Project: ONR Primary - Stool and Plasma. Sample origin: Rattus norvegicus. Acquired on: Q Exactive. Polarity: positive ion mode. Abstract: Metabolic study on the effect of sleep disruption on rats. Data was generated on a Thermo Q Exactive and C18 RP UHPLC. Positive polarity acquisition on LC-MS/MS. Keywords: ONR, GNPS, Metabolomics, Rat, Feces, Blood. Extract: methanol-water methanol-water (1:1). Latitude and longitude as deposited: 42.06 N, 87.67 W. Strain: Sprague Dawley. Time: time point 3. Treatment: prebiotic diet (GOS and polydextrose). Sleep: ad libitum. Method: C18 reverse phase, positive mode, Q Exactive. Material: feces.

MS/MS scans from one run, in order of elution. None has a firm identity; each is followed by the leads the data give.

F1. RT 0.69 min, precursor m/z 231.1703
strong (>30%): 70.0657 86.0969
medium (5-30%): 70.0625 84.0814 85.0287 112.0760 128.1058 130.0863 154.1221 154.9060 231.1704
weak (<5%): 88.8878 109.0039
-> C11H23N2O3+; most likely C11H22N2O3 as [M+H]+. No structure assigned.
Peaks: 231.1704 C11H23N2O3+ (precursor); 154.1221 C9H16NO+; 130.0863 C6H12NO2+; 112.0760 C6H10NO+; 86.0969 C5H12N+; 85.0287 C4H5O2+; 84.0814 C5H10N+; 70.0657 C4H8N+

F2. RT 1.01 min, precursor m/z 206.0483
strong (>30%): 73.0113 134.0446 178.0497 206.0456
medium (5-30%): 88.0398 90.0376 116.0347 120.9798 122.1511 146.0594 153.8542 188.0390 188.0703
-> C7H12NO4S+; most likely C7H11NO4S as [M+H]+. No structure assigned.
Peaks: 134.0446 C4H8NO4+; 116.0347 C4H6NO3+; 90.0376 C3H8NS+; 88.0398 C3H6NO2+; 73.0113 C3H5S+
Possible structures for C7H11NO4S [M+H]+ (probability): CCC(=S)NC(CC(=O)O)C(=O)O (in silico), p=0.19; other, p=0.81

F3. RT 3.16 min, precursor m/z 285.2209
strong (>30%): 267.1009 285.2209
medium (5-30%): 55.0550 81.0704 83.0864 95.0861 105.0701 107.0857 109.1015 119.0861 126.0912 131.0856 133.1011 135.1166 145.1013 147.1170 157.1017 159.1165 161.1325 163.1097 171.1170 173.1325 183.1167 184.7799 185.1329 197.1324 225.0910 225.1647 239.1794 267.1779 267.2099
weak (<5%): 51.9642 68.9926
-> The ion is C20H29O+.
Peaks: 285.2209 C20H29O+ (precursor); 239.1794 C18H23+; 225.1647 C17H21+; 197.1324 C15H17+; 185.1329 C14H17+; 183.1167 C14H15+; 173.1325 C13H17+; 171.1170 C13H15+; 161.1325 C12H17+; 159.1165 C12H15+; 157.1017 C12H13+; 147.1170 C11H15+; 145.1013 C11H13+; 135.1166 C10H15+; 133.1011 C10H13+; 131.0856 C10H11+; 119.0861 C9H11+; 109.1015 C8H13+; 107.0857 C8H11+; 105.0701 C8H9+; 95.0861 C7H11+; 83.0864 C6H11+; 81.0704 C6H9+; 55.0550 C4H7+

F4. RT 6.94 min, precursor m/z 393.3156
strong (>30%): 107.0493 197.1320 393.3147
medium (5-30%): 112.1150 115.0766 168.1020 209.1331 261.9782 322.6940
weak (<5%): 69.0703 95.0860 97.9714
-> Fragments with one fitting formula: 107.0493 C7H7O+, 95.0860 C7H11+, 69.0703 C5H9+.

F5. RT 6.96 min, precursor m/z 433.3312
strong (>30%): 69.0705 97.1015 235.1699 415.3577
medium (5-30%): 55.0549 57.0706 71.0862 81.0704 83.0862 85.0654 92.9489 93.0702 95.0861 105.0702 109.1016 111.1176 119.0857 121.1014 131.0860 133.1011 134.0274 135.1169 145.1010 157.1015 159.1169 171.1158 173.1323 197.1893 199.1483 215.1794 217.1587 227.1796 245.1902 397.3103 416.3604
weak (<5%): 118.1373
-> Best ion formula, uncertain: C27H45O4+. Another ion of the same compound would help confirm this.
Peaks: 397.3103 C27H41O2+; 245.1902 C17H25O+; 235.1699 C15H23O2+; 227.1796 C17H23+; 217.1587 C15H21O+; 215.1794 C16H23+; 199.1483 C15H19+; 197.1893 C13H25O+; 173.1323 C13H17+; 159.1169 C12H15+; 157.1015 C12H13+; 145.1010 C11H13+; 135.1169 C10H15+; 133.1011 C10H13+; 131.0860 C10H11+; 121.1014 C9H13+; 119.0857 C9H11+; 111.1176 C8H15+; 109.1016 C8H13+; 105.0702 C8H9+; 97.1015 C7H13+; 95.0861 C7H11+; 93.0702 C7H9+; 85.0654 C5H9O+; 83.0862 C6H11+; 81.0704 C6H9+; 71.0862 C5H11+; 69.0705 C5H9+; 57.0706 C4H9+; 55.0549 C4H7+

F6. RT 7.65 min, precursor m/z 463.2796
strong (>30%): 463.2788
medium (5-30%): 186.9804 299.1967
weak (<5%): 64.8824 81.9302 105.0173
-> Best ion formula, uncertain: C25H39N2O6+.
Peaks: 463.2788 C25H39N2O6+ (precursor); 299.1967 C15H27N2O4+
